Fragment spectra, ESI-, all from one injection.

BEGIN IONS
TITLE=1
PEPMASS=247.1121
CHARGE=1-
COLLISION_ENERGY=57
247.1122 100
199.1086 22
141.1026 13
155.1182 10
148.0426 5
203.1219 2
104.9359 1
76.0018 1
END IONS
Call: [M-H]- of C10H20N2O3S; probably CSCCC(NC(=O)C(N)C(C)C)C(=O)O or a near isomer. Class: Carboxylic acids and derivatives. tR 2.4 min.
Fragment ions: m/z 141.1026 C7H13N2O-; m/z 148.0426 C5H10NO2S- loss of C5H9NO; m/z 155.1182 C8H15N2O- loss of C2H4O2S; m/z 199.1086 C9H15N2O3- loss of CH4S; m/z 203.1219 C9H19N2OS- loss of CO2; m/z 247.1122 precursor
Chance of each structure for C10H20N2O3S [M-H]-: CSCCC(NC(=O)C(N)C(C)C)C(=O)O (84%); other (16%)

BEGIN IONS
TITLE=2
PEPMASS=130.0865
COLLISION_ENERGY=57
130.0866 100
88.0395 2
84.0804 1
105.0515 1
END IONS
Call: Ion formula probably C6H12NO2-. May be an in-source fragment. tR 2.3 min.
Fragment ions: m/z 84.0804 C5H10N- loss of CH2O2; m/z 88.0395 C3H6NO2- loss of C3H6; m/z 130.0866 precursor

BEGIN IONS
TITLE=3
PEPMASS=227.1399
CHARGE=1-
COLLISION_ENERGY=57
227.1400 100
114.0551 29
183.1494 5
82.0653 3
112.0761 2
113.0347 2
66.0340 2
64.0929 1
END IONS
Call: [M-H]- of C11H20N2O3; probably Leucylproline, CC(C)CC(N)C(=O)N1CCCC1C(=O)O or a near isomer. Class: Carboxylic acids and derivatives. tR 2.4 min.
Fragment ions: m/z 66.0340 C4H4N-; m/z 82.0653 C5H8N-; m/z 112.0761 C6H10NO-; m/z 113.0347 C4H5N2O2-; m/z 114.0551 C5H8NO2-; m/z 183.1494 C10H19N2O- loss of CO2; m/z 227.1400 precursor
Chance of each structure for C11H20N2O3 [M-H]-: Leucylproline, CC(C)CC(N)C(=O)N1CCCC1C(=O)O (74%); H-Ile-Pro-OH, CCC(C)C(N)C(=O)N1CCCC1C(=O)O (8%); other (18%)

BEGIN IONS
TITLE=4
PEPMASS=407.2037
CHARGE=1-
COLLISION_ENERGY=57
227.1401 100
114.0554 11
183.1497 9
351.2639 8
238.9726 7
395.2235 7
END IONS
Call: Mass differences fit C6H12O6 to 227.1401. Tentative formulas, best first: C17H31N2O9- (67% of fragment height). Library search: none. tR 2.4 min.

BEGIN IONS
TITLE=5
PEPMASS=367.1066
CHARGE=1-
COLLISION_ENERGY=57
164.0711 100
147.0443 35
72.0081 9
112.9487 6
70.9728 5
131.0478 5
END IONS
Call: Ion formula probably C17H19O9-. A better scan would help confirm this. Some main peaks are unassigned, so the spectrum may be mixed. tR 2.3 min.

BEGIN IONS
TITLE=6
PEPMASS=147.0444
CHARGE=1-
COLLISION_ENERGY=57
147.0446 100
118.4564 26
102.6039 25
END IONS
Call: The ion is C9H7O2-. May be an in-source fragment. tR 2.3 min.

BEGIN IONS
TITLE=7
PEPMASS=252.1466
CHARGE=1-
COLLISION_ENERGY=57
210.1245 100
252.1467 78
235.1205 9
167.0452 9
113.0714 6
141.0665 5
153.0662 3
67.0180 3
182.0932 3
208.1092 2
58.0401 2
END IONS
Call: Tentatively Verpacamide A, NC(N)=NCCCC1NC(=O)C2CCCN2C1=O or a related isomer (C11H19N5O2, [M-H]-). Class: Carboxylic acids and derivatives. tR 2.3 min.
Fragment ions: m/z 113.0714 C5H9N2O-; m/z 141.0665 C6H9N2O2-; m/z 210.1245 C10H16N3O2- loss of CH2N2; m/z 235.1205 C11H15N4O2- loss of NH3; m/z 252.1467 precursor
Chance of each structure for C11H19N5O2 [M-H]-: Verpacamide A, NC(N)=NCCCC1NC(=O)C2CCCN2C1=O (62%); other (38%)

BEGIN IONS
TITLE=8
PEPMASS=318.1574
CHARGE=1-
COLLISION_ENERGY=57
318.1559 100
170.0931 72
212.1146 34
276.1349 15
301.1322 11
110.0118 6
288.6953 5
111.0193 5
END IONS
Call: [M-H]- of C15H21N5O3; probably N=C(N)NCCCC1NC(=O)C(Cc2ccc(O)cc2)NC1=O or a near isomer. Class: Carboxylic acids and derivatives. tR 2.3 min.
Fragment ions: m/z 111.0193 C4H3N2O2-; m/z 170.0931 C7H12N3O2-; m/z 212.1146 C8H14N5O2-; m/z 276.1349 C14H18N3O3- loss of CH2N2; m/z 318.1559 precursor
Chance of each structure for C15H21N5O3 [M-H]-: N=C(N)NCCCC1NC(=O)C(Cc2ccc(O)cc2)NC1=O (79%); other (21%)

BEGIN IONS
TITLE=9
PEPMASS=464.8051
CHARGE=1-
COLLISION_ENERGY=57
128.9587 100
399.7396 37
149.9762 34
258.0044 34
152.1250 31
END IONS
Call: Likely inorganic or metal-containing ion. tR 2.3 min.

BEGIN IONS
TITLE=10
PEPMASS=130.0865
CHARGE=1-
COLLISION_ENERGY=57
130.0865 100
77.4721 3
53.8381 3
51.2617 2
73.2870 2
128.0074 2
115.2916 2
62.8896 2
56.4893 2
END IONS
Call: Ion formula probably C6H12NO2-. A better scan would help confirm this. tR 2.4 min.

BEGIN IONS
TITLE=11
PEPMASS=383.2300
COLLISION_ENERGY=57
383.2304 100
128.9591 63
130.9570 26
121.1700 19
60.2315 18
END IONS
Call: The ion is C18H31N4O5-. A better scan would help confirm this. Some main peaks are unassigned, so the spectrum may be mixed. tR 2.3 min.

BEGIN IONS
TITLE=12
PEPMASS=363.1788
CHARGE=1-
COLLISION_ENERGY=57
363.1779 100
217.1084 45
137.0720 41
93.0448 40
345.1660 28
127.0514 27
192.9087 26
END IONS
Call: Ion formula probably C16H23N6O4-. tR 2.3 min.
Fragment ions: m/z 93.0448 C5H5N2-; m/z 127.0514 C5H7N2O2-; m/z 137.0720 C7H9N2O-; m/z 217.1084 C11H13N4O-; m/z 345.1660 C16H21N6O3- loss of H2O; m/z 363.1779 precursor
Chance of each structure for C16H24N6O4 [M-H]-: CC(C)C(NC(=O)C(Cc1cnc[nH]1)NC(=O)C1CCC(=O)N1)C(N)=O (24%); other (76%)

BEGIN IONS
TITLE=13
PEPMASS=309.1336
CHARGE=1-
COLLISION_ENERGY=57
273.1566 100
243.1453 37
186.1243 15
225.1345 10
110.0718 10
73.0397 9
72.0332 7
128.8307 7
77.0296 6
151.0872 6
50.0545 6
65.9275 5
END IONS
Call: Ion C11H22ClN4O4-, likely [M+Cl]- of C11H22N4O4; structure open. tR 2.4 min.
Fragment ions: m/z 73.0397 C2H5N2O-; m/z 110.0718 C5H8N3-; m/z 186.1243 C8H16N3O2-; m/z 243.1453 C10H19N4O3- loss of CH3ClO; m/z 273.1566 C11H21N4O4- loss of HCl
Chance of each structure for C11H22N4O4 [M+Cl]-: CC(C)CC(NC(=O)C(N)CO)C(=O)NCC(N)=O (15%); CCC(C)C(NC(=O)C(N)CO)C(=O)NCC(N)=O (in silico) (6%); other (79%)

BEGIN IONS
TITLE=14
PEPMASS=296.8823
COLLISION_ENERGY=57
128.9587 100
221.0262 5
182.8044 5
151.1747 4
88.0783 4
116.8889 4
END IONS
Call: Likely inorganic or metal-containing ion. tR 2.3 min.

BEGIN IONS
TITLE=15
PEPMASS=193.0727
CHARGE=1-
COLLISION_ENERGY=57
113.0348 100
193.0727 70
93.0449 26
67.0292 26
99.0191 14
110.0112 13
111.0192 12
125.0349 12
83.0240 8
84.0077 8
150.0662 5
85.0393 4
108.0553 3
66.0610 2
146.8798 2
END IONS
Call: Tentatively Cyclo(-Gly-His), O=C1CNC(=O)C(Cc2cnc[nH]2)N1 or a related isomer (C8H10N4O2, [M-H]-). Class: Carboxylic acids and derivatives. tR 2.4 min.
Fragment ions: m/z 67.0292 C3H3N2-; m/z 83.0240 C3H3N2O-; m/z 84.0077 C3H2NO2-; m/z 85.0393 C3H5N2O-; m/z 93.0449 C5H5N2-; m/z 99.0191 C3H3N2O2- loss of C5H6N2; m/z 111.0192 C4H3N2O2- loss of C4H6N2; m/z 113.0348 C4H5N2O2- loss of C4H4N2; m/z 125.0349 C5H5N2O2- loss of C3H4N2; m/z 150.0662 C7H8N3O- loss of HNCO; m/z 193.0727 precursor
Chance of each structure for C8H10N4O2 [M-H]-: Cyclo(-Gly-His), O=C1CNC(=O)C(Cc2cnc[nH]2)N1 (65%); other (35%)

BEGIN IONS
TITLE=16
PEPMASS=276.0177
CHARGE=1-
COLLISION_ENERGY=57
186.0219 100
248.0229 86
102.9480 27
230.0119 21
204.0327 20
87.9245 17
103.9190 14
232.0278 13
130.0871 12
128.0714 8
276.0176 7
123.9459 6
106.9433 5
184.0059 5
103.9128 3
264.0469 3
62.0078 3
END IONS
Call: Ion formula probably C9H10NO7S-. tR 2.4 min.
Fragment ions: m/z 128.0714 C6H10NO2-; m/z 184.0059 C7H6NO3S- loss of C2H4O4; m/z 186.0219 C7H8NO3S- loss of C2H2O4; m/z 204.0327 C7H10NO4S- loss of C2O3; m/z 230.0119 C8H8NO5S- loss of CH2O2; m/z 232.0278 C8H10NO5S- loss of CO2; m/z 248.0229 C8H10NO6S- loss of CO; m/z 276.0176 precursor

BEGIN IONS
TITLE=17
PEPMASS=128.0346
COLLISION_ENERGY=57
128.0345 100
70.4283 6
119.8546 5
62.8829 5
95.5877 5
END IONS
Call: Ion formula probably C5H6NO3-. May be an in-source fragment. tR 2.3 min.

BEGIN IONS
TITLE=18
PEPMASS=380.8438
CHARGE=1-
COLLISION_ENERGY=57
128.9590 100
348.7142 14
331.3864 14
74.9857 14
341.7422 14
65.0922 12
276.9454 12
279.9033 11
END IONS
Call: Likely inorganic or metal-containing ion. tR 2.3 min.

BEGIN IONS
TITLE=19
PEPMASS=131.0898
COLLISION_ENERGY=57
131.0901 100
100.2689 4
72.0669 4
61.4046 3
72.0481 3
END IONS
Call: Ion formula probably C6H12NO2-. What was isolated is the M+1 isotope of that ion. The spectrum may be mixed. tR 2.3 min.

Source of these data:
MS platform: Thermo Q Exactive HF hybrid Orbitrap
Study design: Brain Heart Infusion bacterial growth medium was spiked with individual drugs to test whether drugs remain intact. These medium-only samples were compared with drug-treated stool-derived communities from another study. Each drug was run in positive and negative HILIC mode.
This injection: medium: Brain Heart Infusion; material: bacterial growth medium; dose: 20 µM; run type: medium control; chromatography: HILIC; ACQUITY UPLC BEH Amide (150 x 2.1mm,1.7um)
Data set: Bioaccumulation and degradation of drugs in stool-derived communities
